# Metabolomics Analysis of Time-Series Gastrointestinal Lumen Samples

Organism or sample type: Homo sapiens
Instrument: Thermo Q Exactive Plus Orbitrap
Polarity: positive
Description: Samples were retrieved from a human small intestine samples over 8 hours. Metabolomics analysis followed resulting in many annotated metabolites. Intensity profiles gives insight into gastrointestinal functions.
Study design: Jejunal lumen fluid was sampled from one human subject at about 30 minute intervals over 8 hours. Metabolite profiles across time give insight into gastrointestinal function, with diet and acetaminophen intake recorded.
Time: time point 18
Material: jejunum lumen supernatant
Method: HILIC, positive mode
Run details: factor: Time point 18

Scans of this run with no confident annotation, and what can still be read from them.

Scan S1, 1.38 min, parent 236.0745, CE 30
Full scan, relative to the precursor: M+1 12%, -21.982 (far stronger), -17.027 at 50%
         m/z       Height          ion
    141.0004            8 C6H5O2S+ loss of C6H9N
    197.1547           20
    219.0477          100 C12H11O2S+ loss of NH3
Interpretation: Tentative composition C12H14NO2S+.

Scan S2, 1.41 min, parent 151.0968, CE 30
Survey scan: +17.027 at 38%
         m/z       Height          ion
     50.8990            2
     89.0599          100 C4H9O2+ from *CCOCCO
     93.0703            2
    107.0703            3
    123.0808            4
    151.0968            4  precursor
Interpretation: [M+H]+ of C6H14O4, probably Triethylene glycol, OCCOCCOCCO.
Candidates for C6H14O4 [M+H]+, with the chance of each: Triethylene glycol, OCCOCCOCCO, p=0.81; other, p=0.19

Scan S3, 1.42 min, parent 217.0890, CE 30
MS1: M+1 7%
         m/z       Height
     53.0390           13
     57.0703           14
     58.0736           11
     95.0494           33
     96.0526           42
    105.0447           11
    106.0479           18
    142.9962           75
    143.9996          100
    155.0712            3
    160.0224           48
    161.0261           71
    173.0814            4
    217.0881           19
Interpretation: Reads as magnesium adduct ion (MgC4H16N3O4Na+).

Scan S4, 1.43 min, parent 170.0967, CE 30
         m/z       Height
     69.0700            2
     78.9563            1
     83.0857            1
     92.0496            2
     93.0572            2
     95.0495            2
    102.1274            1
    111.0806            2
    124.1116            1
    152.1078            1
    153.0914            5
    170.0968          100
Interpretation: Ion formula C12H12N+; adduct and structure open. Possibly formed in the source.

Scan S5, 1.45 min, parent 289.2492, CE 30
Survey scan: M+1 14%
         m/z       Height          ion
    101.0596            5    C5H9O2+
    111.0444            8    C6H7O2+
    115.1445            4
    226.1809          100 C13H24NO2+ loss of C2H9NO
Interpretation: Tentative composition C15H33N2O3+.

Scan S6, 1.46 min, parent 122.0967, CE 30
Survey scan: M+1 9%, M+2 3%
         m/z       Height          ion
     79.0545            1 C6H7+ loss of C2H5N
    107.0733            1    C7H9N+•
    122.0966          100  precursor
Interpretation: C8H12N+; most likely C8H11N as [M+H]+. No structure assigned. This scan alone may not settle the call.
Candidates for C8H11N [M+H]+, with the chance of each: 2,4,6-Trimethylpyridine, Cc1cc(C)nc(C)c1, p=0.37; 2,6-Xylidine, Cc1cccc(C)c1N, p=0.06; other, p=0.57

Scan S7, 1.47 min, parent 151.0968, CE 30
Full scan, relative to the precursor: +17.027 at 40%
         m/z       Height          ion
     89.0599          100 C4H9O2+ loss of C2H6O2
    107.0702            3
Interpretation: C6H15O4+; most likely C6H14O4 as [M+H]+. No structure assigned.
Candidates for C6H14O4 [M+H]+, with the chance of each: Triethylene glycol, OCCOCCOCCO, p=0.39; other, p=0.61

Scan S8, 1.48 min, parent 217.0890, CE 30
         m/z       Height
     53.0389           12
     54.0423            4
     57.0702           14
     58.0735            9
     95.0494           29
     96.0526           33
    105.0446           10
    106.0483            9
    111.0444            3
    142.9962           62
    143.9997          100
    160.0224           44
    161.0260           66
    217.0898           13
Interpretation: Reads as magnesium adduct ion (MgC4H16N3O4Na+).

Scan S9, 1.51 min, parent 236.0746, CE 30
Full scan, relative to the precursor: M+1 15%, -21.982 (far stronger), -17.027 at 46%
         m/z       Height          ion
    110.0607            7    C6H8NO+
    141.0003            9 C6H5O2S+ loss of C6H9N
    152.0706           32 C8H10NO2+ loss of C4H4S
    154.0764           26
    162.9241            6
    219.0483          100 C12H11O2S+ loss of NH3
Interpretation: Tentative composition C12H14NO2S+.

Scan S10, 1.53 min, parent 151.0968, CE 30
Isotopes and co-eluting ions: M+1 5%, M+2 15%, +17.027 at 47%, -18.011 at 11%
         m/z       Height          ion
     81.0701            2
     89.0599          100 C4H9O2+ from *CCOCCO
    107.0706            3
    107.0857            3
    151.0989            2
Interpretation: [M+H]+ of C6H14O4, probably Triethylene glycol, OCCOCCOCCO.
Candidates for C6H14O4 [M+H]+, with the chance of each: Triethylene glycol, OCCOCCOCCO, p=0.77; other, p=0.23

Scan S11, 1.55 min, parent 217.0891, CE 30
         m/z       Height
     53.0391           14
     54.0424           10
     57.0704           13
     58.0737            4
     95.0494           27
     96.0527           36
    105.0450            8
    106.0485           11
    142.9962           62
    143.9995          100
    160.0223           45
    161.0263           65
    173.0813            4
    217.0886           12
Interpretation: Reads as magnesium adduct ion (MgC4H16N3O4Na+).

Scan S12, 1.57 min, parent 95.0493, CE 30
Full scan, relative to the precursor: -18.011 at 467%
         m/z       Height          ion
     67.0545           22 C5H7+ loss of CO
     88.8717            9
     95.0494          100  precursor
Interpretation: Ion formula C6H7O+; adduct and structure open. This scan alone may not settle the call.

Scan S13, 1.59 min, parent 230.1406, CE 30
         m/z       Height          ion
    124.0872            5   C6H10N3+
    212.1640            1
    230.1404          100  precursor
Interpretation: Tentative composition C12H16N5+. This scan alone may not settle the call.

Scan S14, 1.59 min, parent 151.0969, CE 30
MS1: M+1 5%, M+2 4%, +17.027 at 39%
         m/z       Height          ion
     89.0599          100 C4H9O2+ from *CCOCCO
    133.0869            2
    151.0965            4  precursor
Interpretation: [M+H]+ of C6H14O4, probably Triethylene glycol, OCCOCCOCCO. Likely class: Organooxygen compounds.
Candidates for C6H14O4 [M+H]+, with the chance of each: Triethylene glycol, OCCOCCOCCO, p=0.81; other, p=0.19

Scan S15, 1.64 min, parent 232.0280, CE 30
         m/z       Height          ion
    110.0602           12    C6H8NO+
    141.0009            4
    142.0042            4
    152.0710          100 C8H10NO2+ from *Oc1ccc(NC(C)=O)cc1
    158.0277            5 C6H8NO2S+ loss of C2H2O3
    159.0314            6
    215.0936           10
    232.0279           17  precursor
Interpretation: [M+H]+ of C8H9NO5S, probably Paracetamol sulfate, CC(=O)Nc1ccc(OS(=O)(=O)O)cc1. The spectrum may be mixed.
Candidates for C8H9NO5S [M+H]+, with the chance of each: Paracetamol sulfate, CC(=O)Nc1ccc(OS(=O)(=O)O)cc1, p=0.86; other, p=0.14
